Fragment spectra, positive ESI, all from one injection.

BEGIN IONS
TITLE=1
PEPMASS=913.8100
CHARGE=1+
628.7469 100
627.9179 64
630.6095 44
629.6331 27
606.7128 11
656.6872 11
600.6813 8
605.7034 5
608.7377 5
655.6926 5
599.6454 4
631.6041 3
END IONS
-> Tentative composition C57H108NaO6+. The selected precursor is its M+2 isotope peak. Elutes at 1772 s.

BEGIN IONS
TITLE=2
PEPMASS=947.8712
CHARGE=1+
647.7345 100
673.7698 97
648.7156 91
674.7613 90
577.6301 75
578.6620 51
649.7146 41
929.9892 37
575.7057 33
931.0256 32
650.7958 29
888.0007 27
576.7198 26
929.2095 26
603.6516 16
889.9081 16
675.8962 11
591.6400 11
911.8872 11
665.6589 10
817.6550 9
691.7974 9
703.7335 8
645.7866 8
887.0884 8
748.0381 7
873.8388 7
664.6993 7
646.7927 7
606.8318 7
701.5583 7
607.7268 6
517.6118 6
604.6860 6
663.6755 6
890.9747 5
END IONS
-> Tentative composition C59H115N2O6+. This scan alone may not settle the call. Elutes at 1772 s.

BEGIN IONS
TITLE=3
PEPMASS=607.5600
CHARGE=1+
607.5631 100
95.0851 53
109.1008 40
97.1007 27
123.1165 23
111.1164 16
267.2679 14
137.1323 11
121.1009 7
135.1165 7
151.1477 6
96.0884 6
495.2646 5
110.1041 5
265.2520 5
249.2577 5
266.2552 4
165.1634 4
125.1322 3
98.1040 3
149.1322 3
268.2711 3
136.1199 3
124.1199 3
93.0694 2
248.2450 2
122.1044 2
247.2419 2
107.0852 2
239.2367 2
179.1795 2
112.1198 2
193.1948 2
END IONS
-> The ion is C39H75O4+. (p = 1.00). Elutes at 1774 s.
Fragment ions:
- 607.5631 = C39H75O4+ (precursor)
- 267.2679 = C18H35O+
- 265.2520 = C18H33O+
- 249.2577 = C18H33+
- 247.2419 = C18H31+
- 165.1634 = C12H21+
- 151.1477 = C11H19+
- 149.1322 = C11H17+
- 137.1323 = C10H17+
- 135.1165 = C10H15+
- 125.1322 = C9H17+
- 123.1165 = C9H15+
- 121.1009 = C9H13+
- 111.1164 = C8H15+
- 109.1008 = C8H13+
- 97.1007 = C7H13+
- 95.0851 = C7H11+
- 93.0694 = C7H9+

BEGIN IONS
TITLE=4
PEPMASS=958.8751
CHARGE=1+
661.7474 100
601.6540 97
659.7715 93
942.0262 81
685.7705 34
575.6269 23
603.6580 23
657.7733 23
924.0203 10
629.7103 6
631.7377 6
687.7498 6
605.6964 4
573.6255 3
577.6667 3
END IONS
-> Tentative composition C61H116NO6+. Elutes at 1775 s.

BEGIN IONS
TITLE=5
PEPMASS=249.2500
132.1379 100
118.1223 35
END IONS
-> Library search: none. No confident formula. Elutes at 1783 s.

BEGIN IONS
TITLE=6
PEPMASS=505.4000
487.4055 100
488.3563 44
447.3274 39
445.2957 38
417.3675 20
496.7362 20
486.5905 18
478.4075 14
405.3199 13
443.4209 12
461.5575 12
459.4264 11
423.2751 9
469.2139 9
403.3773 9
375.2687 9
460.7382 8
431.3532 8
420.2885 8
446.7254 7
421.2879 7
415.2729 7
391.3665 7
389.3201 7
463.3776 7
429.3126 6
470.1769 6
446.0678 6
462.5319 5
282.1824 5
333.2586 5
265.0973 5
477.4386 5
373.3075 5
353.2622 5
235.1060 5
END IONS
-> Tentative composition C30H53N2O4+. This scan alone may not settle the call. Elutes at 1795 s.

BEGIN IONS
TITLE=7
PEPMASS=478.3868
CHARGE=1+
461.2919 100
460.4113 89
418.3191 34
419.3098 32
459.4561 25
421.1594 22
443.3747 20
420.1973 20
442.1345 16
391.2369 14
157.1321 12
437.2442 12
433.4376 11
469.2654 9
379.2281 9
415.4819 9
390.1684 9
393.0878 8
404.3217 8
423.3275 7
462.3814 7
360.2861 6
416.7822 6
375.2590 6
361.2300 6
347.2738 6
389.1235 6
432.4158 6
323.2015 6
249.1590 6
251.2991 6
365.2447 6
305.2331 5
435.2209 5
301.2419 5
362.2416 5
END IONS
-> Tentative composition C29H52NO4+. This scan alone may not settle the call. Elutes at 1803 s.

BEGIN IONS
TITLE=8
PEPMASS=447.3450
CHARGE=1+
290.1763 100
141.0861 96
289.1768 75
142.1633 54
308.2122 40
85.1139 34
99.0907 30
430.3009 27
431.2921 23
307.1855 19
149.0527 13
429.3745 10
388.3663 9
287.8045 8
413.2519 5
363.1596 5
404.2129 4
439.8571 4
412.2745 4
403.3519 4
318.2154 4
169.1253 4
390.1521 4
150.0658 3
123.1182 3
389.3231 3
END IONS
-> Tentative composition C28H47O4+. Some main peaks are unassigned, so the spectrum may be mixed. Elutes at 1806 s.

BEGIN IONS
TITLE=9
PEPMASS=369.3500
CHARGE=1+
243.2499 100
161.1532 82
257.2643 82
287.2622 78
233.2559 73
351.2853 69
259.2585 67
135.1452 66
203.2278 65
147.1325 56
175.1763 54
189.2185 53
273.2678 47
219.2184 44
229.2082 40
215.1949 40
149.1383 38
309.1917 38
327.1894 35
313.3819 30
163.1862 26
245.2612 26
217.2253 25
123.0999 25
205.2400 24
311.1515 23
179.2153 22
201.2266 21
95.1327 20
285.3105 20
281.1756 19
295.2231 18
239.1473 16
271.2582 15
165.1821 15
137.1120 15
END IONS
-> Tentative composition C27H45+. This scan alone may not settle the call. Some main peaks are unassigned, so the spectrum may be mixed. Elutes at 1809 s.

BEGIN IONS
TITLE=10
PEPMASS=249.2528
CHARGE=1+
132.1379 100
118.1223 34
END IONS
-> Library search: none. No confident formula. Small ions: 132.1379 C7H18NO+, 118.1223 C6H16NO+. Elutes at 1818 s.

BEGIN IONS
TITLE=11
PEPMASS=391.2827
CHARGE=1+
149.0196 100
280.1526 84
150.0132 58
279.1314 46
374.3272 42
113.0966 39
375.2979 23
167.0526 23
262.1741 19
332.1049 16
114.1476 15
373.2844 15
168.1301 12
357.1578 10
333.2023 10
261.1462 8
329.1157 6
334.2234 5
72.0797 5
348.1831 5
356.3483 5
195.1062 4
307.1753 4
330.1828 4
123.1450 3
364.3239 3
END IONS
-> Tentative composition C24H39O4+. Some main peaks are unassigned, so the spectrum may be mixed. Elutes at 1820 s.

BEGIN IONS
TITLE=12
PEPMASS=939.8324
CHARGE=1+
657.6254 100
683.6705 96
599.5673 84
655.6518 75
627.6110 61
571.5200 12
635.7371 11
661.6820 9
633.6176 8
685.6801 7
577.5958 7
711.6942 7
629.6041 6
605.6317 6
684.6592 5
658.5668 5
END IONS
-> The ion is C59H112NaO6+. This scan alone may not settle the call. Elutes at 1823 s.

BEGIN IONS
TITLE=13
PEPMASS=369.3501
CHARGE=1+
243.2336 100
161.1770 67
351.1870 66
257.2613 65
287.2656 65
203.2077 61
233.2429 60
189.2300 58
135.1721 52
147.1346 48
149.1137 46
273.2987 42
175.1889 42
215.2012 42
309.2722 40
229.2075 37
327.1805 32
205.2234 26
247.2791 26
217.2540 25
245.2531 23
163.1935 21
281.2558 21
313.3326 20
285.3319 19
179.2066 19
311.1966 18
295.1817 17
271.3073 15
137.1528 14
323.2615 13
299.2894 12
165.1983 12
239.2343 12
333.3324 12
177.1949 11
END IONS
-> The ion is C27H45+. This scan alone may not settle the call. Some main peaks are unassigned, so the spectrum may be mixed. Elutes at 1834 s.

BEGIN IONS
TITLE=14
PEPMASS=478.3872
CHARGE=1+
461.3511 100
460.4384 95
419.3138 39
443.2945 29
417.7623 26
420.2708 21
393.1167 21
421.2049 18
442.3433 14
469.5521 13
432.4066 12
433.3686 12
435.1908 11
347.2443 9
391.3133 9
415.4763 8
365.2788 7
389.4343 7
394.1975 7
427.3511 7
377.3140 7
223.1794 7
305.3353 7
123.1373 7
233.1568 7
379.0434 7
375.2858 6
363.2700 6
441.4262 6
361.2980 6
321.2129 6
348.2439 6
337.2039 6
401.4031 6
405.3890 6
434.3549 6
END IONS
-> Tentative composition C29H52NO4+. Elutes at 1850 s.

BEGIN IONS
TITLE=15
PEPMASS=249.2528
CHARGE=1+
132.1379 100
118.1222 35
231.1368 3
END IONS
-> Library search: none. No confident formula. Small ions: 132.1379 C7H18NO+, 118.1222 C6H16NO+. Elutes at 1861 s.

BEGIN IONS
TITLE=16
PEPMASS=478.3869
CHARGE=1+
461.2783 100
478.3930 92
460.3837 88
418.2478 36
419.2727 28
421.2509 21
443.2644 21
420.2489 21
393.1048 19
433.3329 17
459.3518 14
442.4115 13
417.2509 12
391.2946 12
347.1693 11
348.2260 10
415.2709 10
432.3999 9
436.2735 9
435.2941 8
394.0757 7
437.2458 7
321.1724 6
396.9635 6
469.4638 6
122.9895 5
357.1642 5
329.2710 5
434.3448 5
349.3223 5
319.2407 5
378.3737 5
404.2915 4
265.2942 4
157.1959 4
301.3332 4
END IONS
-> Tentative composition C29H52NO4+. This scan alone may not settle the call. Elutes at 1876 s.

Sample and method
Source: Homo sapiens
MS platform: LTQ Velos ETD
Sample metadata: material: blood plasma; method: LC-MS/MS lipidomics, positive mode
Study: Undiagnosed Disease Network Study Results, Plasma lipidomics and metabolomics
